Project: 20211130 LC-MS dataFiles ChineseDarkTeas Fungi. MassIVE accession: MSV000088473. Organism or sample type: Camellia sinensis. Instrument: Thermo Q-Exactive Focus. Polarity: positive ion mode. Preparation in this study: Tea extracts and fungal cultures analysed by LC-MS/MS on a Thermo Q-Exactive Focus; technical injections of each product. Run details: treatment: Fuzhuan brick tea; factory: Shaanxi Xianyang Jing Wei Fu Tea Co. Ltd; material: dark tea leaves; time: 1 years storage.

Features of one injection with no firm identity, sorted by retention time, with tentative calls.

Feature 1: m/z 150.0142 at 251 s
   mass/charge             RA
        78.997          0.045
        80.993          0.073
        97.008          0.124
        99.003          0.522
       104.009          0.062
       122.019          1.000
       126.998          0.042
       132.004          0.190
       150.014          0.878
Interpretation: Mass differences fit H2O to 132.004, CO to 122.019. Formula: undetermined. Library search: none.

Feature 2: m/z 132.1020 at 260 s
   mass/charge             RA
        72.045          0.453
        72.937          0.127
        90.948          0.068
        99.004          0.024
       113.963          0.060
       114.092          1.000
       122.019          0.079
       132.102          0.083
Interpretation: Tentatively 4-hydroxy-N,N-dimethylbutanamide, CN(C)C(=O)CCCO or a related isomer (C6H13NO2, [M+H]+).
Chance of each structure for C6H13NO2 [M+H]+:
  4-hydroxy-N,N-dimethylbutanamide, CN(C)C(=O)CCCO: 55%
  3-hydroxy-N,N-dimethylbutanamide, CC(O)CC(=O)N(C)C: 4%
  N-ethyl-3-hydroxybutanamide, CCNC(=O)CC(C)O: 3%
  none of these: 38%
Peak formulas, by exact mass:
  72.045: C3H6NO+
  114.092: C6H12NO+
  132.102: C6H14NO2+ (precursor)

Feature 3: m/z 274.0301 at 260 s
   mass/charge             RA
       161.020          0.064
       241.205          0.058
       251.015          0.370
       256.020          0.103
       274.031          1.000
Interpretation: Reads as metal adduct ion.

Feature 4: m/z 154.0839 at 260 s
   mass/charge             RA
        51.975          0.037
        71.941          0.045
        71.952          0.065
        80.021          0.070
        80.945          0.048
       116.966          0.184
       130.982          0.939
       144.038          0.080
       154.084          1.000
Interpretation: Ion formula C6H13NNaO2+; adduct and structure open. This ion alone may not settle the call.

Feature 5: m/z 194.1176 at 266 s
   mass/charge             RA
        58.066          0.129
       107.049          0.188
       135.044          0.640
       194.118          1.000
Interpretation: C11H16NO2+; most likely C11H16NO2 as [M]+. No structure assigned.
Chance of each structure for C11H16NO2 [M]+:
  (4-carboxyphenyl)methyl-trimethylazanium, C[N+](C)(C)Cc1ccc(C(=O)O)cc1: 52%
  (3-carboxyphenyl)methyl-trimethylazanium, C[N+](C)(C)Cc1cccc(C(=O)O)c1: 6%
  none of these: 42%
Peak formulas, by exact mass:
  58.066: C3H8N+
  107.049: C7H7O+
  135.044: C8H7O2+
  194.118: C11H16NO2+ (precursor)

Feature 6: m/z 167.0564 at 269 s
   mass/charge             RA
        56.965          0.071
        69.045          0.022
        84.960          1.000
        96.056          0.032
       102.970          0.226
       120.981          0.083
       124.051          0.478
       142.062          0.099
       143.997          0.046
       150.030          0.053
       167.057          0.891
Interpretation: C6H7N4O2+; most likely C6H6N4O2 as [M+H]+. No structure assigned.

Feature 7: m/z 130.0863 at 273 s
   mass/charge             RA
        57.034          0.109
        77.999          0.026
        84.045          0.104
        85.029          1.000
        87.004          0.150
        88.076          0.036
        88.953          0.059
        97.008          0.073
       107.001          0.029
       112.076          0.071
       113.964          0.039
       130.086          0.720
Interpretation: C6H12NO2+; most likely C6H11NO2 as [M+H]+. No structure assigned.
Chance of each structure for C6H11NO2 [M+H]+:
  N-ethyl-4-hydroxybut-2-enamide, CCNC(=O)C=CCO: 15%
  none of these: 85%
Peak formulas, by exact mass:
  57.034: C3H5O+
  84.045: C4H6NO+
  85.029: C4H5O2+
  112.076: C6H10NO+
  130.086: C6H12NO2+ (precursor)

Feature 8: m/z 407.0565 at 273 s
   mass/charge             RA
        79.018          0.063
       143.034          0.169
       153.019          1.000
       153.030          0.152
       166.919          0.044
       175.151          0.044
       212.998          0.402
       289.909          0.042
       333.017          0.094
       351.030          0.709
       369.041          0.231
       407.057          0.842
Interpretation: Low-mass fragments fit 143.034 C6H7O4+, 79.018 C5H3O+. Formula: undetermined. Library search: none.

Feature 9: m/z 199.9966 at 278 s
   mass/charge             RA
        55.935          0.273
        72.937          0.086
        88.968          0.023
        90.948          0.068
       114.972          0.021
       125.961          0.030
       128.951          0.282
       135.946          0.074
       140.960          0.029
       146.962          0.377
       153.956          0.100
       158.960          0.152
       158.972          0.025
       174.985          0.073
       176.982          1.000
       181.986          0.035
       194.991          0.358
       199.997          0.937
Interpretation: Reads as inorganic or metal-containing ion.

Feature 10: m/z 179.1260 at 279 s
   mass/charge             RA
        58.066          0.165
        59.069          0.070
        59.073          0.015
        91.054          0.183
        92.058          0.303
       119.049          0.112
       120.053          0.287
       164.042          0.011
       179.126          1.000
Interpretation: Ion formula C11H16NO+; adduct and structure open. The selected precursor is its M+1 isotope peak.

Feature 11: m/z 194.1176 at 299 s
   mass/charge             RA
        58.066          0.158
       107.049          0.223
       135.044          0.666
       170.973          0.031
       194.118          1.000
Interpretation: C11H16NO2+; most likely C11H16NO2 as [M]+. No structure assigned.
Chance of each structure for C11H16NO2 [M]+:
  (4-carboxyphenyl)methyl-trimethylazanium, C[N+](C)(C)Cc1ccc(C(=O)O)cc1: 52%
  (3-carboxyphenyl)methyl-trimethylazanium, C[N+](C)(C)Cc1cccc(C(=O)O)c1: 6%
  none of these: 42%
Peak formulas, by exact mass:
  58.066: C3H8N+
  107.049: C7H7O+
  135.044: C8H7O2+
  194.118: C11H16NO2+ (precursor)

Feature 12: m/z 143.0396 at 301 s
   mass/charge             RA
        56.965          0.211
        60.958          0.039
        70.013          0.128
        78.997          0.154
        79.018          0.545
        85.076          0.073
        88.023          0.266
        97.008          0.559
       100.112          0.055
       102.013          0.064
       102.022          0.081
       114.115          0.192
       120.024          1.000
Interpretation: Formula: undetermined. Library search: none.

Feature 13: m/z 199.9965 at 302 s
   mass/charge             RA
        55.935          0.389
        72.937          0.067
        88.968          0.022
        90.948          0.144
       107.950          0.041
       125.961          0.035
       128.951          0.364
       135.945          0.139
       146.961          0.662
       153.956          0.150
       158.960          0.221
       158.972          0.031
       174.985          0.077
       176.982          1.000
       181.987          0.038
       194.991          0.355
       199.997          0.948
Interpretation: Reads as inorganic or metal-containing ion.

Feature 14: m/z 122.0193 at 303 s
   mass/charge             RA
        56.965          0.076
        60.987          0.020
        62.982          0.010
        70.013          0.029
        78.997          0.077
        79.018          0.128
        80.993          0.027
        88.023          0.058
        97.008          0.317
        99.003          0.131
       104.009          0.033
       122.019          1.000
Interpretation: Mass differences fit H2O to 104.009. Formula: undetermined. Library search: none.

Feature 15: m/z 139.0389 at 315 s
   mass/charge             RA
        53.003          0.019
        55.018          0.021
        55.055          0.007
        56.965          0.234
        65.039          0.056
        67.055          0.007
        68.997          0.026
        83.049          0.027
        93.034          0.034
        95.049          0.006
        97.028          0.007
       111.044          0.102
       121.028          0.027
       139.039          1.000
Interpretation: C7H7O3+; most likely C7H6O3 as [M+H]+. No structure assigned.
Chance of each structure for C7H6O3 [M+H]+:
  O=c1ccc(O)ccc1O (in silico): 8%
  O=c1ccc(O)cc(O)c1 (in silico): 7%
  none of these: 85%
Peak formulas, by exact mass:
  53.003: C3HO+
  55.018: C3H3O+
  65.039: C5H5+
  68.997: C3HO2+
  83.049: C5H7O+
  93.034: C6H5O+
  111.044: C6H7O2+
  121.028: C7H5O2+
  139.039: C7H7O3+ (precursor)

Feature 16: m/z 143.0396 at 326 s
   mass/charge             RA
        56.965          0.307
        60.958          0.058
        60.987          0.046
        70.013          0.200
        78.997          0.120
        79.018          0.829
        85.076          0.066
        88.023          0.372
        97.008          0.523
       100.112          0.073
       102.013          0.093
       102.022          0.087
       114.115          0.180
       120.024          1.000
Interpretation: Formula: undetermined. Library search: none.

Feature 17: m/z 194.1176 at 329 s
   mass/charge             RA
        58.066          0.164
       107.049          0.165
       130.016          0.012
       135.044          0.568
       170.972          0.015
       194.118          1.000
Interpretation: C11H16NO2+; most likely C11H16NO2 as [M]+. No structure assigned.
Chance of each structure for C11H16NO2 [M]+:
  (4-carboxyphenyl)methyl-trimethylazanium, C[N+](C)(C)Cc1ccc(C(=O)O)cc1: 52%
  (3-carboxyphenyl)methyl-trimethylazanium, C[N+](C)(C)Cc1cccc(C(=O)O)c1: 6%
  none of these: 42%
Peak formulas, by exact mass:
  58.066: C3H8N+
  107.049: C7H7O+
  135.044: C8H7O2+
  194.118: C11H16NO2+ (precursor)

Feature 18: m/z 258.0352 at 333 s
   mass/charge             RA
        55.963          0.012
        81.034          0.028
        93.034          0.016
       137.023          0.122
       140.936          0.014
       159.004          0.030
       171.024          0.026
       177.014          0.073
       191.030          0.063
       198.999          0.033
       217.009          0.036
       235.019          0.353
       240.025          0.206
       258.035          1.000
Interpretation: Mass differences fit H2O to 240.025. Formula: undetermined. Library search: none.

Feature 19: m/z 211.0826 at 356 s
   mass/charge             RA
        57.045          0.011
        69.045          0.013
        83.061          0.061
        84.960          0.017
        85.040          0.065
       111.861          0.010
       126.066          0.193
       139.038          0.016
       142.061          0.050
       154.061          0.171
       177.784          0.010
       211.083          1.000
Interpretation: [M+H]+ of C8H10N4O3; best candidate, uncertain: 1,3,7-trimethyluric acid, Cn1c(=O)c2c(nc(O)n2C)n(C)c1=O. Likely class: Imidazopyrimidines.
Chance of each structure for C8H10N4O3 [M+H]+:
  1,3,7-trimethyluric acid, Cn1c(=O)c2c(nc(O)n2C)n(C)c1=O: 52%
  1,7,9-trimethyl-3H-purine-2,6,8-trione, Cn1c(=O)[nH]c2c(c1=O)n(C)c(=O)n2C: 15%
  1,3,9-trimethyluric acid, Cn1c(=O)c2[nH]c(=O)n(C)c2n(C)c1=O: 11%
  none of these: 22%
Peak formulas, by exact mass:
  57.045: C2H5N2+
  69.045: C3H5N2+
  83.061: C4H7N2+
  85.040: C3H5N2O+
  126.066: C5H8N3O+
  142.061: C5H8N3O2+
  154.061: C6H8N3O2+
  211.083: C8H11N4O3+ (precursor)

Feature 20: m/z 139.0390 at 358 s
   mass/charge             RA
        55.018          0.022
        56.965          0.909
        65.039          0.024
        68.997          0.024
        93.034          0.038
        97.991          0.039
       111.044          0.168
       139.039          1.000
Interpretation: C7H7O3+; most likely C7H6O3 as [M+H]+. No structure assigned.

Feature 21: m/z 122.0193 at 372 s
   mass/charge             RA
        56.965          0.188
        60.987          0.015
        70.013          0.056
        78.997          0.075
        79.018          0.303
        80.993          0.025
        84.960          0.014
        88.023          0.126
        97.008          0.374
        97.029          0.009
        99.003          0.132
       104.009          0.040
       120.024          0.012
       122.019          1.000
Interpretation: Mass differences fit H2O to 104.009. Formula: undetermined. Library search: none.

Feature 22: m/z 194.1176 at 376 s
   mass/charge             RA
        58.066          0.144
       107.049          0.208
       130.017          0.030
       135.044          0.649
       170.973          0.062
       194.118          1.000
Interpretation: C11H16NO2+; most likely C11H16NO2 as [M]+. No structure assigned.
Chance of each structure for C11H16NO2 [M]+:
  (4-carboxyphenyl)methyl-trimethylazanium, C[N+](C)(C)Cc1ccc(C(=O)O)cc1: 52%
  (3-carboxyphenyl)methyl-trimethylazanium, C[N+](C)(C)Cc1cccc(C(=O)O)c1: 6%
  none of these: 42%
Peak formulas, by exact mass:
  58.066: C3H8N+
  107.049: C7H7O+
  135.044: C8H7O2+
  194.118: C11H16NO2+ (precursor)

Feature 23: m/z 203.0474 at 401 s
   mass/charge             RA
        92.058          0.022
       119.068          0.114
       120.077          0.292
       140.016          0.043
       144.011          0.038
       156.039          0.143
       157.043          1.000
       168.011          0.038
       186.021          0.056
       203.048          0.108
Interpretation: Likely iron adduct ion: FeC6H15N2O2+.

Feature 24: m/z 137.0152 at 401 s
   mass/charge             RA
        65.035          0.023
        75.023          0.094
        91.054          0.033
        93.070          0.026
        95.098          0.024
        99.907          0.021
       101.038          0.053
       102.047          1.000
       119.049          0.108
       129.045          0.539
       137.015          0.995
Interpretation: Tentative composition C8H6Cl+.
Peak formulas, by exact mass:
  101.038: C8H5+
  102.047: C8H6+•
  137.015: C8H6Cl+ (precursor)

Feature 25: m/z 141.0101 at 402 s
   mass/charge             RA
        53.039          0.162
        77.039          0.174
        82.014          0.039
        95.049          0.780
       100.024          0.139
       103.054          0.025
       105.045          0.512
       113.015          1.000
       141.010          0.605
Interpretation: C7H6ClO+; most likely C7H5ClO as [M+H]+. No structure assigned.
